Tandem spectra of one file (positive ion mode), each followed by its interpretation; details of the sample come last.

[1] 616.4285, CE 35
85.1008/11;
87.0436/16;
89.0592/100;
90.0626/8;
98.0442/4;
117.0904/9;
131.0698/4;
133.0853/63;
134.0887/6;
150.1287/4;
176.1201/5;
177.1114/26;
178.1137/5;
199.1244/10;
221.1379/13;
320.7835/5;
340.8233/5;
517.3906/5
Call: Not annotated. The spectrum may be mixed. Elutes at 134 s.

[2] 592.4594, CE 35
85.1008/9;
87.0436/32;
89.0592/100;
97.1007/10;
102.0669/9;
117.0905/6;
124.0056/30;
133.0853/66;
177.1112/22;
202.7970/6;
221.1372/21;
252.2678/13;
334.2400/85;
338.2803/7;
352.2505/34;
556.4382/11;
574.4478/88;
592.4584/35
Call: [M+H]+ of C32H65NO6S; a weak lead is CC(C)CCCCCCCCCCCC(O)C(CS(=O)(=O)O)NC(=O)C(O)CCCCCCCCCCC(C)C or something close to it. Likely class: Fatty Acyls. Confidence 0.51. The spectrum may be mixed. Elutes at 144 s.
Possible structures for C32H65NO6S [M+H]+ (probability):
CC(C)CCCCCCCCCCCC(O)C(CS(=O)(=O)O)NC(=O)C(O)CCCCCCCCCCC(C)C 0.21
CCCCCCCCCCCCCCC(O)C(CS(=O)(=O)O)NC(=O)C(O)CCCCCCCCCCCCC 0.03
not listed 0.76
Annotated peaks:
592.4584 C32H66NO6S+ (precursor)
574.4478 C32H64NO5S+ (loss of H2O)
556.4382 C32H62NO4S+ (loss of 2 H2O)
352.2505 C17H38NO4S+
334.2400 C17H36NO3S+
252.2678 C17H34N+
124.0056 C2H6NO3S+
117.0905 C6H13O2+
97.1007 C7H13+
87.0436 C4H7O2+
85.1008 C6H13+

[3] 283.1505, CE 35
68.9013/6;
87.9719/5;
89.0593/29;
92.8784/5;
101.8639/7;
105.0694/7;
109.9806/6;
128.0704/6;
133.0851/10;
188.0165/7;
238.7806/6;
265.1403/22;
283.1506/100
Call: Best ion formula, uncertain: C13H24NaO5+. This scan alone may not settle the call. Confidence 0.85. Elutes at 132 s.
Annotated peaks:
283.1506 C13H24NaO5+ (precursor)
265.1403 C13H22NaO4+ (loss of H2O)
133.0851 C6H13O3+
105.0694 C8H9+
89.0593 C4H9O2+

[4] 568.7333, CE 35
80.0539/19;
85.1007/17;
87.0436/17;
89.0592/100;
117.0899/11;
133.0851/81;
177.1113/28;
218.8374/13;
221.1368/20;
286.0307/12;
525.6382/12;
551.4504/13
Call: Not annotated. The spectrum may be mixed. Elutes at 147 s.

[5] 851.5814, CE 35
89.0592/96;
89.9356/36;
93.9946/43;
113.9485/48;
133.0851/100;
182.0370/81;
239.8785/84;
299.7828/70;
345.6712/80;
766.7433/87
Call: Best ion formula, uncertain: C43H83N2O14+. Another ion of the same compound would help confirm this. Some main peaks are unassigned, so the spectrum may be mixed. Elutes at 132 s.

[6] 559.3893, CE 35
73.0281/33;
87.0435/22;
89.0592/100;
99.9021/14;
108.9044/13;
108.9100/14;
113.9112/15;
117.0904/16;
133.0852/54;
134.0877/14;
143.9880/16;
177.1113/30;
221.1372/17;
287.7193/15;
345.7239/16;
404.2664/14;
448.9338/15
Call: No annotation. The spectrum may be mixed. Elutes at 136 s.

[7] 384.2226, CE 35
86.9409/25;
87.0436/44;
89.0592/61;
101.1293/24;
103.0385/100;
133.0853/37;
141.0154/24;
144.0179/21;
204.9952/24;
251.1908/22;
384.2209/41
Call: C16H34NO9+; most likely C16H30O9 as [M+NH4]+. No structure assigned. This scan alone may not settle the call. Confidence 0.82. Elutes at 133 s.
Possible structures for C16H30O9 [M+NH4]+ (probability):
O=C(O)CCCCC(=O)OCCOCCOCCOCCOCCO 0.42
not listed 0.58
Annotated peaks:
384.2209 C16H34NO9+ (precursor)
133.0853 C6H13O3+
103.0385 C4H7O3+
89.0592 C4H9O2+
87.0436 C4H7O2+

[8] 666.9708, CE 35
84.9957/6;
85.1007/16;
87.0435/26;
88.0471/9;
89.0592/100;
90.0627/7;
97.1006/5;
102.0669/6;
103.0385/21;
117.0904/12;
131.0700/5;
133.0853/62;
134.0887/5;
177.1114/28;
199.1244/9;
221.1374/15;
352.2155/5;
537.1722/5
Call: Unknown. The spectrum may be mixed. Elutes at 133 s.

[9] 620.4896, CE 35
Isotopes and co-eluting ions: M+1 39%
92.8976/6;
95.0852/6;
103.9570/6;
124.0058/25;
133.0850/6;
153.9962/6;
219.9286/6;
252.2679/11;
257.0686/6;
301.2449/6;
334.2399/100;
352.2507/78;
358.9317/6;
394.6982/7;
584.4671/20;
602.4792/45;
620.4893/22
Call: [M+H]+ of C34H69NO6S; a weak lead is Sulfobacin A, CC(C)CCCCCCCCCCCC(O)CC(=O)NC(CS(=O)(=O)O)C(O)CCCCCCCCCCCC(C)C or something close to it. Likely class: Fatty Acyls. Confidence 0.51. Elutes at 142 s.
Possible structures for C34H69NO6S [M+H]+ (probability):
Sulfobacin A, CC(C)CCCCCCCCCCCC(O)CC(=O)NC(CS(=O)(=O)O)C(O)CCCCCCCCCCCC(C)C 0.32
CCCCCCCCCCCCCCCC(O)C(=O)NC(CS(=O)(=O)O)C(O)CCCCCCCCCCCCCC 0.09
not listed 0.59
Annotated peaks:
620.4893 C34H70NO6S+ (precursor)
602.4792 C34H68NO5S+ (loss of H2O)
584.4671 C34H66NO4S+ (loss of 2 H2O)
352.2507 C17H38NO4S+
334.2399 C17H36NO3S+
252.2679 C17H34N+
124.0058 C2H6NO3S+
95.0852 C7H11+

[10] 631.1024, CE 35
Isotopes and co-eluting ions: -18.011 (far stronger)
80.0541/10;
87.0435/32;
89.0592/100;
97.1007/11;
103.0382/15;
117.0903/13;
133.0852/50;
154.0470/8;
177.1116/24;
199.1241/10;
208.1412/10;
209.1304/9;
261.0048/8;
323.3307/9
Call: No annotation. Elutes at 135 s.

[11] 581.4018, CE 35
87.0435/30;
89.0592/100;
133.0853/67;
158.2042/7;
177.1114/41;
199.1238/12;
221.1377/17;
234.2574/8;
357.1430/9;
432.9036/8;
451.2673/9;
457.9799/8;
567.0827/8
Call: Ranked ion formulas (unconfirmed): C33H57O8+ (score 0.33, explains 64%). The spectrum may be mixed. Elutes at 150 s.

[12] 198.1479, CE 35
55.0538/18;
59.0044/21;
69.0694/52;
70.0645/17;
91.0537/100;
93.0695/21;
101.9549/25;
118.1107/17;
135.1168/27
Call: Best ion formula, uncertain: C11H20NO2+. Confidence 0.69. Elutes at 133 s.
Annotated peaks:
135.1168 C10H15+ (loss of CH5NO2)
93.0695 C7H9+
91.0537 C7H7+
70.0645 C4H8N+
69.0694 C5H9+
55.0538 C4H7+

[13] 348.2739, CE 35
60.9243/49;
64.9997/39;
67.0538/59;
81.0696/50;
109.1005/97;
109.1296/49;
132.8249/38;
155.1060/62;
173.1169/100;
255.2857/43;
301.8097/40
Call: Best ion formula, uncertain: C18H38NO5+. Confidence 0.88. Elutes at 131 s.
Annotated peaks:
173.1169 C9H17O3+
155.1060 C9H15O2+
109.1005 C8H13+
81.0696 C6H9+
67.0538 C5H7+

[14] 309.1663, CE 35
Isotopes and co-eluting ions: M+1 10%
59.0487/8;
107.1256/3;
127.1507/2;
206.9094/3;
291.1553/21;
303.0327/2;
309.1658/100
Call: Best ion formula, uncertain: C15H26NaO5+. Confidence 0.52. Elutes at 132 s.
Annotated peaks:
309.1658 C15H26NaO5+ (precursor)
291.1553 C15H24NaO4+ (loss of H2O)
59.0487 C3H7O+

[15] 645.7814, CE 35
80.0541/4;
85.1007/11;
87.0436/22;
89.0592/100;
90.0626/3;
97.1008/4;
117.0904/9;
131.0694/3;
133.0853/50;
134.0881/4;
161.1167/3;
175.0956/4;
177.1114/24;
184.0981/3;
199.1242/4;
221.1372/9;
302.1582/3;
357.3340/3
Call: No confident match or formula. Elutes at 137 s.

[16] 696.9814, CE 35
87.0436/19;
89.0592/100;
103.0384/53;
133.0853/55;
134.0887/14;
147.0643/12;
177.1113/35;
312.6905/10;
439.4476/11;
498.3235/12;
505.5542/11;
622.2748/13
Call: Ranked ion formulas (unconfirmed): C22H19O22P2+ (score 0.27, explains 65%). The spectrum may be mixed. Elutes at 137 s.

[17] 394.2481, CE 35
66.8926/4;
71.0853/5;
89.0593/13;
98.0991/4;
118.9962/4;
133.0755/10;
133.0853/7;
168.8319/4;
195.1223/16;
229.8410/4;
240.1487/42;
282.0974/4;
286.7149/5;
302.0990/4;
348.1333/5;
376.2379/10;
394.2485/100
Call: Precursor loses H2O to 376.2379. Elutes at 141 s.

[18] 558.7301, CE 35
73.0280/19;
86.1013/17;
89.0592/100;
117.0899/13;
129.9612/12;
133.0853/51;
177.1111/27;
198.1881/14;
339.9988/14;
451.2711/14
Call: No confident match or formula. Elutes at 128 s.

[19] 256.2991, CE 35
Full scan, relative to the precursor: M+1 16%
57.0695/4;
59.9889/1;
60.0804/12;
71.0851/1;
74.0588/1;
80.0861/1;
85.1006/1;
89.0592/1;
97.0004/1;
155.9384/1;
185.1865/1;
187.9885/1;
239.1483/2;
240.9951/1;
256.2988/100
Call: [M]+ of C17H38N; probably Trimethyltetradecylammonium, CCCCCCCCCCCCCC[N+](C)(C)C or a near isomer. Likely class: Organonitrogen compounds. Confidence 0.82. Elutes at 136 s.
Possible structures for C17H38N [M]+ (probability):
Trimethyltetradecylammonium, CCCCCCCCCCCCCC[N+](C)(C)C 0.82
not listed 0.18
Annotated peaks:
256.2988 C17H38N+ (precursor)
85.1006 C6H13+
71.0851 C5H11+
60.0804 C3H10N+
57.0695 C4H9+

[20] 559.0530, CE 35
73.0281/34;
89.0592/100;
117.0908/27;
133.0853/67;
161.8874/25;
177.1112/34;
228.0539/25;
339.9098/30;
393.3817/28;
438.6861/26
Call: Not annotated. The spectrum may be mixed. Elutes at 137 s.

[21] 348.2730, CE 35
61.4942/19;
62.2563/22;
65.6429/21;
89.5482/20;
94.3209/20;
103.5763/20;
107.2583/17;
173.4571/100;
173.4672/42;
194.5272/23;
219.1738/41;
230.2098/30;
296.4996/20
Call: Ion formula C18H38NO5+; adduct and structure open. This scan alone may not settle the call. Some main peaks are unassigned, so the spectrum may be mixed. Elutes at 136 s.

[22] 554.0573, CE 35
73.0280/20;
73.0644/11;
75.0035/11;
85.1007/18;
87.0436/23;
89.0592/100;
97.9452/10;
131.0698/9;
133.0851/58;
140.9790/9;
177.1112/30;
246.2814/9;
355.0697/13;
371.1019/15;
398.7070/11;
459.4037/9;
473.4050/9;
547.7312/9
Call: No confident match or formula. The spectrum may be mixed. Elutes at 150 s.

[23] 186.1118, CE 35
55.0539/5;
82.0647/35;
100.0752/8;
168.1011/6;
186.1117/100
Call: C9H16NO3+; most likely C9H15NO3 as [M+H]+. No structure assigned. Confidence 0.80. Elutes at 136 s.
Possible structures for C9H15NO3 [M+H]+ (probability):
Ecgonine, CN1C2CCC1C(C(=O)O)C(O)C2 0.11
not listed 0.89
Annotated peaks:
186.1117 C9H16NO3+ (precursor)
168.1011 C9H14NO2+ (loss of H2O)
100.0752 C5H10NO+ (loss of C4H6O2)
82.0647 C5H8N+
55.0539 C4H7+

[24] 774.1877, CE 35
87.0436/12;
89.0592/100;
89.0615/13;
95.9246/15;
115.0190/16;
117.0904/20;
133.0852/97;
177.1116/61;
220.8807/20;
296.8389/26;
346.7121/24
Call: Unknown. The spectrum may be mixed. Elutes at 151 s.

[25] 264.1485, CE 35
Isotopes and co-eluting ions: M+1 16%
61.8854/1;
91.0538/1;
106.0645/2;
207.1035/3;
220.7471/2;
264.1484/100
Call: C17H18N3+; most likely C17H17N3 as [M+H]+. No structure assigned. Confidence 0.72. Elutes at 150 s.
Possible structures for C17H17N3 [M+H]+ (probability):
4,5-bis(4-methylphenyl)-1H-imidazol-2-amine, Cc1ccc(-c2nc(N)[nH]c2-c2ccc(C)cc2)cc1 0.28
not listed 0.72
Annotated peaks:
264.1484 C17H18N3+ (precursor)
207.1035 C15H13N+•
106.0645 C7H8N+
91.0538 C7H7+

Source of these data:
Source: Homo sapiens
Acquired on: Obitrap ID-X Tribrid
Sample: method: HILIC, positive ESI, metabolomics; decomposition stage: Skeletonised; clinical group: deceased body donor; material: tibial bone; time: 219 days post-mortem
Dataset: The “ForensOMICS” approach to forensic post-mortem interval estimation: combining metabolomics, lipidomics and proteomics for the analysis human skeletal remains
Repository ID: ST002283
